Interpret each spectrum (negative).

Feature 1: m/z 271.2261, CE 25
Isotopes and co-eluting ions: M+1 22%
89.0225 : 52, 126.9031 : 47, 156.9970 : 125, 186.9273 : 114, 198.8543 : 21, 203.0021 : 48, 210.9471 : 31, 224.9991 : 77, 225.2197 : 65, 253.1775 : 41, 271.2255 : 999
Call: Ion formula C16H31O3-; adduct and structure open. This scan alone may not settle the call. RT 163 s.

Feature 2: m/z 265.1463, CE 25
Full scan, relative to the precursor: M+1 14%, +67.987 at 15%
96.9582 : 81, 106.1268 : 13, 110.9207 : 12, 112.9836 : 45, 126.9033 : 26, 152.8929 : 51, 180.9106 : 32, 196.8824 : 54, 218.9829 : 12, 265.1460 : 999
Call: Likely inorganic or metal-containing ion. Estimated probability 0.80. RT 161 s.

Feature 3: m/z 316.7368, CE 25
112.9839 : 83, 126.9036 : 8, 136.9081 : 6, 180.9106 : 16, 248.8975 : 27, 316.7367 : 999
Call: Likely inorganic or metal-containing ion. Estimated probability 0.80. RT 172 s.

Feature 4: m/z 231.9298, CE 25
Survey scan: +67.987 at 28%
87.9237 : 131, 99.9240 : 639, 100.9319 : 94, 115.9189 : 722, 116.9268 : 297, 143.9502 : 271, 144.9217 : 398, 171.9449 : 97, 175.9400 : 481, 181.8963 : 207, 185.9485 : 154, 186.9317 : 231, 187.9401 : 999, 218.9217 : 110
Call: Likely inorganic or metal-containing ion. Estimated probability 0.80. RT 162 s.

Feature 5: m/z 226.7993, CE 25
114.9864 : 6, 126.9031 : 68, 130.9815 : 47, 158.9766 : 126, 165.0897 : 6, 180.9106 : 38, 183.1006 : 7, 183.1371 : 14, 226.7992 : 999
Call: Likely inorganic or metal-containing ion. Estimated probability 0.80. RT 170 s.

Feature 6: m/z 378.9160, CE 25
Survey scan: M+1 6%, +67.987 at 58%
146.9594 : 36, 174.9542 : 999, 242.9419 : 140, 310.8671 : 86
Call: Likely inorganic or metal-containing ion. Estimated probability 0.80. RT 161 s.

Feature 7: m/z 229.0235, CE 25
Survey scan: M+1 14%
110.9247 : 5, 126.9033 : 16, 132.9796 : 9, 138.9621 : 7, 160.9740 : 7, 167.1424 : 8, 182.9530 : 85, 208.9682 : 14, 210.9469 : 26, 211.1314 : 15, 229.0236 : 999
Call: Likely inorganic or metal-containing ion. Estimated probability 0.80. RT 172 s.

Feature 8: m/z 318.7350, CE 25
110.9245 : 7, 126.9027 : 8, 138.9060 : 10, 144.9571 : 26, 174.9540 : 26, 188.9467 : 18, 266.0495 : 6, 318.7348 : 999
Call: Likely inorganic or metal-containing ion. Estimated probability 0.80. RT 170 s.

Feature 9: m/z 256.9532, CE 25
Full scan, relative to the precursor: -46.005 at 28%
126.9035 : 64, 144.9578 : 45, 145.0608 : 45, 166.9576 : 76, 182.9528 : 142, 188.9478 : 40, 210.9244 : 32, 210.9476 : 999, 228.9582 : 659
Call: Likely inorganic or metal-containing ion. Estimated probability 0.80. RT 170 s.

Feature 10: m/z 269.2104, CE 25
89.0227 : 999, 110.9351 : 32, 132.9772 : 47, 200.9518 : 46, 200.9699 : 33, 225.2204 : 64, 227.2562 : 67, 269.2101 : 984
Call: Best ion formula, uncertain: C16H29O3-. This scan alone may not settle the call. The spectrum may be mixed. RT 163 s.

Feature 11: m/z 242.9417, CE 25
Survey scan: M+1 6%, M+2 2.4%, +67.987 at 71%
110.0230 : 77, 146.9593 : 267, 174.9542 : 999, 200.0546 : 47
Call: Likely inorganic or metal-containing ion. Estimated probability 0.80. RT 166 s.

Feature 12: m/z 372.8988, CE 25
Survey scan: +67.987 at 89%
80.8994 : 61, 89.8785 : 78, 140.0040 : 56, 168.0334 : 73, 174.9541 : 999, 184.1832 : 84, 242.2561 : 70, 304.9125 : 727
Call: Likely inorganic or metal-containing ion. This scan alone may not settle the call. Estimated probability 0.78. RT 171 s.

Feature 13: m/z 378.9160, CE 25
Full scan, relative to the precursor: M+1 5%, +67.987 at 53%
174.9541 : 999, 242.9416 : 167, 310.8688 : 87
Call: Likely inorganic or metal-containing ion. Estimated probability 0.80. RT 168 s.

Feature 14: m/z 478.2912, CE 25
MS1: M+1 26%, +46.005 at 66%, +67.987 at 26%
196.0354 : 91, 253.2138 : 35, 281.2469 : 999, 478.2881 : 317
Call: Ion C23H45NO7P-, likely [M-H]- of C23H46NO7P; structure open. Class: Glycerophospholipids. Estimated probability 0.99. RT 161 s.
Assigned peaks: 478.2881 C23H45NO7P- precursor; 281.2469 C18H33O2-

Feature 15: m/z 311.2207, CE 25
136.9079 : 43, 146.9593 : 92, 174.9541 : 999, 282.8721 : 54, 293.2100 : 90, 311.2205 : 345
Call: Best ion formula, uncertain: C18H31O4-. Much of the strong signal is not assigned to this ion. The spectrum may be mixed. RT 162 s.

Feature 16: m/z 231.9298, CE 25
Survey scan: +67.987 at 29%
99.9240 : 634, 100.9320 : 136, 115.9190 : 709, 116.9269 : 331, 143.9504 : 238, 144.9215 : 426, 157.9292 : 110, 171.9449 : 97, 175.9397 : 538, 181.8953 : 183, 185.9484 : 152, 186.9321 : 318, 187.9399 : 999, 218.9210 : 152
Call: Likely inorganic or metal-containing ion. Estimated probability 0.80. RT 169 s.

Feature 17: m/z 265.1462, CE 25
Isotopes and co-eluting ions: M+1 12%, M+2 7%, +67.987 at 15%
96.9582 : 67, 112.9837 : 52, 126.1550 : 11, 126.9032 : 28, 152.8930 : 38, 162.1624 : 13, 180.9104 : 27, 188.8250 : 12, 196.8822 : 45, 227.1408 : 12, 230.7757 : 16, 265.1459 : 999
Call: Likely inorganic or metal-containing ion. Estimated probability 0.80. RT 169 s.

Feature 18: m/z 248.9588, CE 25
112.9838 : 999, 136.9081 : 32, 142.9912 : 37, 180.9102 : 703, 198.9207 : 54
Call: Best ion formula, uncertain: C10H2O6P-. May be an in-source fragment. Much of the strong signal is not assigned to this ion. The spectrum may be mixed. RT 162 s.

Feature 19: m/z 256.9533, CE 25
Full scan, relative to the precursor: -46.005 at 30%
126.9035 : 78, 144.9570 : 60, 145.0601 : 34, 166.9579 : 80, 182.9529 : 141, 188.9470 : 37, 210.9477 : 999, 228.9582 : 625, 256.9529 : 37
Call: Likely inorganic or metal-containing ion. Estimated probability 0.80. RT 164 s.

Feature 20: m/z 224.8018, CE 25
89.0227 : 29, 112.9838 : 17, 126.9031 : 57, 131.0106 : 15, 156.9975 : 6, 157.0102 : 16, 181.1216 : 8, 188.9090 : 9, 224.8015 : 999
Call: Likely inorganic or metal-containing ion. This scan alone may not settle the call. Estimated probability 0.78. RT 162 s.

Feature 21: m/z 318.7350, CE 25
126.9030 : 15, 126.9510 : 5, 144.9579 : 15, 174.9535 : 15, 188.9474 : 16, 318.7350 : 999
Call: Likely inorganic or metal-containing ion. Estimated probability 0.80. RT 163 s.

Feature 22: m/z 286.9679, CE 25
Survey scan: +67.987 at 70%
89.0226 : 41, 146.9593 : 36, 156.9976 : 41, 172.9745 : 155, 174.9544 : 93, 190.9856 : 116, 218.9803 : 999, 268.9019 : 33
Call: Likely inorganic or metal-containing ion. Estimated probability 0.80. RT 168 s.

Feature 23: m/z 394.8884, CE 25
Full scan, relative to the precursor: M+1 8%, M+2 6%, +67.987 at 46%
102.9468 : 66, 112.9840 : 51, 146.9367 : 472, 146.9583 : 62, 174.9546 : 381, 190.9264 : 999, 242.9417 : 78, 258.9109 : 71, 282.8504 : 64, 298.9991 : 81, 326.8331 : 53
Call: Likely inorganic or metal-containing ion. Estimated probability 0.80. RT 165 s.

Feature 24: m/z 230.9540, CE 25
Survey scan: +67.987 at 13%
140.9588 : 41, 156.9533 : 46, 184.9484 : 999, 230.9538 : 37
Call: Likely inorganic or metal-containing ion. Estimated probability 0.80. RT 166 s.

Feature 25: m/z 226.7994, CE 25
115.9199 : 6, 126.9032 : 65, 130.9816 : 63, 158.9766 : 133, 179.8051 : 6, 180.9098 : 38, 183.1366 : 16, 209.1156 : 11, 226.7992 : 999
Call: Likely inorganic or metal-containing ion. Estimated probability 0.80. RT 163 s.

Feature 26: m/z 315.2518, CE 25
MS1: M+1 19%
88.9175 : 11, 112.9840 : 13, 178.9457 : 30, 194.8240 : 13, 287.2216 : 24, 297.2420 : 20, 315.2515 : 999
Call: Ion formula C18H35O4-; adduct and structure open. This scan alone may not settle the call. RT 168 s.

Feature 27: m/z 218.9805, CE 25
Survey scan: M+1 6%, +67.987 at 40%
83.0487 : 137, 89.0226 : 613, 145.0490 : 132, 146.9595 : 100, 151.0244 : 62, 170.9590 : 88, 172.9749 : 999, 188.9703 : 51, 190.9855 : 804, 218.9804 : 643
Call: Likely inorganic or metal-containing ion. Estimated probability 0.80. RT 166 s.

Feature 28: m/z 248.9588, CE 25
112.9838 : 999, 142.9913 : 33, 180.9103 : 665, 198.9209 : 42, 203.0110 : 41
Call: Likely inorganic or metal-containing ion. Estimated probability 0.80. The spectrum may be mixed. RT 169 s.

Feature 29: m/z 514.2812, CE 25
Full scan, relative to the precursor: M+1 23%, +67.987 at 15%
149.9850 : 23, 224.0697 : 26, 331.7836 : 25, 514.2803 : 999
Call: Best ion formula, uncertain: C26H44NO7S-. Estimated probability 0.89. RT 163 s.
Assigned peaks: 514.2803 C26H44NO7S- precursor; 224.0697 C14H10NO2-; 149.9850 C3H4NO4S-

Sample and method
Species: Mus musculus
Instrument: Thermo Q Exactive Plus Orbitrap
Study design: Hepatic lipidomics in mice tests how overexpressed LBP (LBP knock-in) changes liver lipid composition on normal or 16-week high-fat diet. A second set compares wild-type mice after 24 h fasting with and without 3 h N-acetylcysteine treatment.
Run details: method: negative mode, reversed phase C18; material: liver; treatment: normal diet; time: 16 weeks; genotype: wild type
Title: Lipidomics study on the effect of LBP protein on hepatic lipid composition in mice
